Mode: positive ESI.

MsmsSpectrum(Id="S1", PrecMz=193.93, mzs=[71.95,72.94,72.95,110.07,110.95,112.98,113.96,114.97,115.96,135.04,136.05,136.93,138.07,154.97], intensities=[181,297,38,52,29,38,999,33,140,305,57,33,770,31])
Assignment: Likely inorganic or metal-containing ion. RT 5.1 min.

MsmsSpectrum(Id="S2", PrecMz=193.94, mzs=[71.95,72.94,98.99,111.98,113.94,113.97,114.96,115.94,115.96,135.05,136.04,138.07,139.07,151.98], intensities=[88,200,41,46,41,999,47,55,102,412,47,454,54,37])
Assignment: Likely inorganic or metal-containing ion. RT 5.1 min.

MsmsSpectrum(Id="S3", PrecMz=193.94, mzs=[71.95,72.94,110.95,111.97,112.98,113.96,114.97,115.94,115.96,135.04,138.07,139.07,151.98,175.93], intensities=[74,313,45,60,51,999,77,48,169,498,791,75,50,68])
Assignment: Likely inorganic or metal-containing ion. RT 5.1 min.

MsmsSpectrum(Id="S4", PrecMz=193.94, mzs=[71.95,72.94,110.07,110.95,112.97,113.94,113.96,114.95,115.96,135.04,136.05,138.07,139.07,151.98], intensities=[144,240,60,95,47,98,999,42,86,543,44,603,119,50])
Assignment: Likely inorganic or metal-containing ion. RT 5.2 min.

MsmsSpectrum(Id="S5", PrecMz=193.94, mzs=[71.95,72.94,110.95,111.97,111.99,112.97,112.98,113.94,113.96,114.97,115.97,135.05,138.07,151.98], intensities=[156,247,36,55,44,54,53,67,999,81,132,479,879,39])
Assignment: Likely inorganic or metal-containing ion. RT 5.2 min.

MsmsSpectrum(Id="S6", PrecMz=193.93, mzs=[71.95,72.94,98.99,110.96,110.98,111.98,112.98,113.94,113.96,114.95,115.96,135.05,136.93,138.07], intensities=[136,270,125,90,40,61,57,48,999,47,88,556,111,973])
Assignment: Likely inorganic or metal-containing ion. RT 5.3 min.

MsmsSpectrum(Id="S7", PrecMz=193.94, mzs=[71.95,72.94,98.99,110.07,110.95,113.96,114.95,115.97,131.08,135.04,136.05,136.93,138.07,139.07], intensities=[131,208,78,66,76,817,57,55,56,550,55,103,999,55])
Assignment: Likely inorganic or metal-containing ion. RT 5.3 min.

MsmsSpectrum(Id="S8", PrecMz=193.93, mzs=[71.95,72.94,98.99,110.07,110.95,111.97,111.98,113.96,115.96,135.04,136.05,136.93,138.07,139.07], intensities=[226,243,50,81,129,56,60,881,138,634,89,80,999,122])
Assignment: Likely inorganic or metal-containing ion. RT 5.3 min.

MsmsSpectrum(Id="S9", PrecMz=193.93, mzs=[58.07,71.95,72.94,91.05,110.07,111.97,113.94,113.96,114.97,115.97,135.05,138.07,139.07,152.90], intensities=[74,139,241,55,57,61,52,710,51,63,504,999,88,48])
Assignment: Likely inorganic or metal-containing ion. RT 5.3 min.

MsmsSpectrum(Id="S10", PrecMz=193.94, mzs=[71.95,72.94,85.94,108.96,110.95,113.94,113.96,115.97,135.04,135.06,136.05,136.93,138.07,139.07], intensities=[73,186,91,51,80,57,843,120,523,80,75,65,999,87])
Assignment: Likely inorganic or metal-containing ion. RT 5.4 min.

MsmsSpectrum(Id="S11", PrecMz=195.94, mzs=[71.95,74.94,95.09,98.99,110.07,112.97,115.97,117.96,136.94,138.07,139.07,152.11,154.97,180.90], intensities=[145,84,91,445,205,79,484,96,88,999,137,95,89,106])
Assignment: Likely inorganic or metal-containing ion. A better scan would help confirm this. RT 7.2 min.

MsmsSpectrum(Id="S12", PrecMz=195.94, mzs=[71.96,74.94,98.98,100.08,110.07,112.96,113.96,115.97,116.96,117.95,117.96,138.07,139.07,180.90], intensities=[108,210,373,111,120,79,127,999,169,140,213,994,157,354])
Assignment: Likely inorganic or metal-containing ion. RT 7.2 min.

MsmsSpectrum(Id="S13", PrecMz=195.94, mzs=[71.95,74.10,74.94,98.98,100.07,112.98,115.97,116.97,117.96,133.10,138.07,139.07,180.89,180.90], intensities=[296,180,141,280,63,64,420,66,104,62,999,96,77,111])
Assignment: Likely inorganic or metal-containing ion. A better scan would help confirm this. RT 7.3 min.

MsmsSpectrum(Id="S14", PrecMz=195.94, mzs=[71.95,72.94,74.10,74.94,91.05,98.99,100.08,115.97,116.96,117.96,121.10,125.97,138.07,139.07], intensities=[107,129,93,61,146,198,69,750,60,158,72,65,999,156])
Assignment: Likely inorganic or metal-containing ion. RT 7.3 min.

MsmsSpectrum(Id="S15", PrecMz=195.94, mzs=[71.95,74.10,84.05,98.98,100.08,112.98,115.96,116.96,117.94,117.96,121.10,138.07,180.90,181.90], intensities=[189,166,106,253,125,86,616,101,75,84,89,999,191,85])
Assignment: Likely inorganic or metal-containing ion. RT 7.3 min.

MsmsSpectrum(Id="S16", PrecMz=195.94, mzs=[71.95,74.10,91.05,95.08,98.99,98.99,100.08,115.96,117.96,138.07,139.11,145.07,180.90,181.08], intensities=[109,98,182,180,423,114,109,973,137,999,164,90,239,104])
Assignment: Likely inorganic or metal-containing ion. A better scan would help confirm this. RT 7.4 min.

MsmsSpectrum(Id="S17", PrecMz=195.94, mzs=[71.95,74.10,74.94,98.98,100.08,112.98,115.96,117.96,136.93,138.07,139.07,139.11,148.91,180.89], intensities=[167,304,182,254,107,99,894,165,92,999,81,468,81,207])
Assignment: Likely inorganic or metal-containing ion. A better scan would help confirm this. RT 7.4 min.

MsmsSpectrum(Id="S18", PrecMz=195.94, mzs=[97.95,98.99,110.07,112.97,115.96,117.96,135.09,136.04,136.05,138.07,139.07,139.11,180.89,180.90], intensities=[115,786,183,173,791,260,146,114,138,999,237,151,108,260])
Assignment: Likely inorganic or metal-containing ion. A better scan would help confirm this. RT 7.5 min.

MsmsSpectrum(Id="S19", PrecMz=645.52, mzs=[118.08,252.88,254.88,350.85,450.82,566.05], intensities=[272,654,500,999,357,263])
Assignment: Likely inorganic or metal-containing ion. RT 8.2 min.

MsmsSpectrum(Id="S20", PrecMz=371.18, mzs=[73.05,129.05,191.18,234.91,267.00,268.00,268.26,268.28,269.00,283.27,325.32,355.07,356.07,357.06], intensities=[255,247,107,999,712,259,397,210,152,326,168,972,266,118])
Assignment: Likely siloxane background ion. RT 8.4 min.

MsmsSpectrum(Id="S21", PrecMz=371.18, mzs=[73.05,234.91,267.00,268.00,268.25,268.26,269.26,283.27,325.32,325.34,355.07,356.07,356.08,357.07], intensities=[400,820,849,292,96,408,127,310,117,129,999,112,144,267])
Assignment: Likely siloxane background ion. RT 8.4 min.

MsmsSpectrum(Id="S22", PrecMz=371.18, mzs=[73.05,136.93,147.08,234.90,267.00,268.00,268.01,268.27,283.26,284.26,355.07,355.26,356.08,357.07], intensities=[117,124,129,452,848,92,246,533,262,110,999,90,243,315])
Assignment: Likely siloxane background ion. RT 8.4 min.

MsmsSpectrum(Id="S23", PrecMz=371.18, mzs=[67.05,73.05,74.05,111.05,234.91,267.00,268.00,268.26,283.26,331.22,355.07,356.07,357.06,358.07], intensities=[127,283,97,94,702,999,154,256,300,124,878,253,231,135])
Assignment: Likely siloxane background ion. RT 8.5 min.

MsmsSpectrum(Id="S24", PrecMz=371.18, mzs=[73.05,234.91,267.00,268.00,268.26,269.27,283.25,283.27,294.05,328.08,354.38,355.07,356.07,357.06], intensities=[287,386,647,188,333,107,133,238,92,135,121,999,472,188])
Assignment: Likely siloxane background ion. RT 8.5 min.

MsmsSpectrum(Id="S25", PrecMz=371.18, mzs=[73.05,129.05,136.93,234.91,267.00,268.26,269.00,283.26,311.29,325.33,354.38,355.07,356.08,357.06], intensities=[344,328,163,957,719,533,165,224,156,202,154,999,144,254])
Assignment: Likely siloxane background ion. RT 8.5 min.

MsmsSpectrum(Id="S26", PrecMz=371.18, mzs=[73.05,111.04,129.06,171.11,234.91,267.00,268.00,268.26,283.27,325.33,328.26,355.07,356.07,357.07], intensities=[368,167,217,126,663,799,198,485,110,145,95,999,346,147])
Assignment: Likely siloxane background ion. RT 8.6 min.

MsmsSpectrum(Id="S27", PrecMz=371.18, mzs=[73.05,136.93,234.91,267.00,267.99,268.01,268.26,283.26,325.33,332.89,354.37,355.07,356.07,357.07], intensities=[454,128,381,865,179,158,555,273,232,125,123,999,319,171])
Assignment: Likely siloxane background ion. RT 8.6 min.

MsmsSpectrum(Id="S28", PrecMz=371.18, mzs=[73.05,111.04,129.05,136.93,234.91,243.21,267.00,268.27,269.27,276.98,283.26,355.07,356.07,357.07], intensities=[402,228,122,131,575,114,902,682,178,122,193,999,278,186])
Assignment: Likely siloxane background ion. RT 8.6 min.

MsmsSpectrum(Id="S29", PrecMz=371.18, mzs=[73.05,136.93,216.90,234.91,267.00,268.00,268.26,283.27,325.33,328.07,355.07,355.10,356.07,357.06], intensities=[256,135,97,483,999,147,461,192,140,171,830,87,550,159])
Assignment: Likely siloxane background ion. RT 8.7 min.

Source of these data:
Study design: Interlaboratory comparison of untargeted mass spectrometry data on green tea samples. Tea samples were each analysed in triplicate to assess sources of variability between labs and instruments.
Run type: blank
Dataset: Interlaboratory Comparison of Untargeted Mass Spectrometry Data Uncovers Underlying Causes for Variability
